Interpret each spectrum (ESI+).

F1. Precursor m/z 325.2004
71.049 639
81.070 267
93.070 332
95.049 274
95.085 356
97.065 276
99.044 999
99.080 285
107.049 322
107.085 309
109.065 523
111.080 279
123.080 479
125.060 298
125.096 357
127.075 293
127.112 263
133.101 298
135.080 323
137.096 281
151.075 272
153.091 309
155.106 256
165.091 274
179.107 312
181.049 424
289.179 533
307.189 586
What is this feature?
Losses from the precursor: 2 H2O to 289.179. By mass alone: 155.106 C9H15O2+, 137.096 C9H13O+, 135.080 C9H11O+, 133.101 C10H13+, 127.112 C8H15O+, 127.075 C7H11O2+, 125.096 C8H13O+, 125.060 C7H9O2+, 123.080 C8H11O+, 111.080 C7H11O+, 109.065 C7H9O+, 107.085 C8H11+, 107.049 C7H7O+, 99.080 C6H11O+, 99.044 C5H7O2+, 97.065 C6H9O+, 95.085 C7H11+, 95.049 C6H7O+, 93.070 C7H9+, 81.070 C6H9+, 71.049 C4H7O+. It comes off at 4.1 min.

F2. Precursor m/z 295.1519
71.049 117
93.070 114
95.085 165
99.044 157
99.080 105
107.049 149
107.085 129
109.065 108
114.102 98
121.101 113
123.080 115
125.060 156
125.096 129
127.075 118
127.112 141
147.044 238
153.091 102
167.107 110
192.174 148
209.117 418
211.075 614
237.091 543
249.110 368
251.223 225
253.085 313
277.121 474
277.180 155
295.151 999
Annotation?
Ion formula probably C14H24NaO5+. Another ion of the same compound would help confirm this. It comes off at 4.1 min.
Peak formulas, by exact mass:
71.049 = C4H7O+
93.070 = C7H9+
95.085 = C7H11+
99.044 = C5H7O2+
99.080 = C6H11O+
107.049 = C7H7O+
107.085 = C8H11+
109.065 = C7H9O+
121.101 = C9H13+
123.080 = C8H11O+
125.060 = C7H9O2+
125.096 = C8H13O+
127.075 = C7H11O2+
127.112 = C8H15O+
147.044 = C9H7O2+
153.091 = C9H13O2+
167.107 = C10H15O2+
209.117 = C12H17O3+
249.110 = C12H18NaO4+
295.151 = C14H24NaO5+ precursor

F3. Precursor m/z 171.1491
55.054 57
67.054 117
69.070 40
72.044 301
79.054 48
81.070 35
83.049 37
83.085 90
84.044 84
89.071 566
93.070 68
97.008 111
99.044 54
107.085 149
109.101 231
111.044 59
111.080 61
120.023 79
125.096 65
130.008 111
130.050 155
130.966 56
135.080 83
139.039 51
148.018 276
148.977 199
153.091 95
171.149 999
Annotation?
C9H19N2O+; most likely C9H18N2O as [M+H]+. No structure assigned. It comes off at 4.1 min.
Peak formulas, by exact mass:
55.054 = C4H7+
67.054 = C5H7+
69.070 = C5H9+
72.044 = C3H6NO+
79.054 = C6H7+
81.070 = C6H9+
83.049 = C5H7O+
83.085 = C6H11+
84.044 = C4H6NO+
89.071 = C3H9N2O+
93.070 = C7H9+
107.085 = C8H11+
109.101 = C8H13+
111.080 = C7H11O+
125.096 = C8H13O+
171.149 = C9H19N2O+ precursor

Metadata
Source given for the study: built environment
Mass spectrometer: Q Exactive
This injection: setting: teaching building; extract: 50% ethanol; method: C18 positive ESI Q Exactive Plus; material: plastic surface swab; surface location: garbage_can
Title: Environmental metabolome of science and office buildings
Tags: built environment
